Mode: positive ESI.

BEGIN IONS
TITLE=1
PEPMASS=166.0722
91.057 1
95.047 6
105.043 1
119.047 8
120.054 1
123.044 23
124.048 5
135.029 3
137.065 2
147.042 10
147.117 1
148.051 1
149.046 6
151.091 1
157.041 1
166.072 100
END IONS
Best ion formula, uncertain: C6H8N5O+. Confidence 0.68. Observed at 32 s.
Structure candidates for C6H7N5O [M+H]+, most likely first: 7-MeG, Cn1cnc2nc(N)nc(O)c21 0.30; not listed 0.70
Assigned peaks: 135.029 C5H3N4O+; 149.046 C6H5N4O+; 166.072 C6H8N5O+ (precursor)

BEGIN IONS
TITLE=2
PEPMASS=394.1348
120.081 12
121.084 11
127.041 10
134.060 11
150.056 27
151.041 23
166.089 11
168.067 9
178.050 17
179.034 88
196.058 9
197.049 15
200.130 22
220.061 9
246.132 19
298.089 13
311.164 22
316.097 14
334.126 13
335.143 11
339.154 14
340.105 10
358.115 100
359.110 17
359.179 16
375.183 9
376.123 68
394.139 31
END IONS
Losses from the precursor: H2O to 376.123. Fragments with one fitting formula: 121.084 C5H13O3+, 120.081 C8H10N+. Observed at 78 s.

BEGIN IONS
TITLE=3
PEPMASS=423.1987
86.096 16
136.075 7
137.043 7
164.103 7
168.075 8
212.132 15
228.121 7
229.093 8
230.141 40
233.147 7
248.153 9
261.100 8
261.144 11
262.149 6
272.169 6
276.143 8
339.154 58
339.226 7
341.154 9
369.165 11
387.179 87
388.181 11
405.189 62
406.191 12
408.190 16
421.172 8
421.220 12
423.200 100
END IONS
Best ion formula, uncertain: C17H31N2O10+. Confidence 0.57. Observed at 86 s.
Assigned peaks: 86.096 C5H12N+; 136.075 C8H10NO+; 228.121 C11H18NO4+; 229.093 C7H17O8+; 261.144 C11H21N2O5+; 276.143 C12H22NO6+; 339.154 C16H23N2O6+; 341.154 C12H25N2O9+; 369.165 C17H25N2O7+; 387.179 C17H27N2O8+; 405.189 C17H29N2O9+; 423.200 C17H31N2O10+ (precursor)

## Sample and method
Organism or sample type: Mus musculus
Mass spectrometer: maXis
Preparation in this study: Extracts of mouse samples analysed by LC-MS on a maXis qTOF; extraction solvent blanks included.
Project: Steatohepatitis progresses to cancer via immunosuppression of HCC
Tags: HCC, NAFLD, NASH
Repository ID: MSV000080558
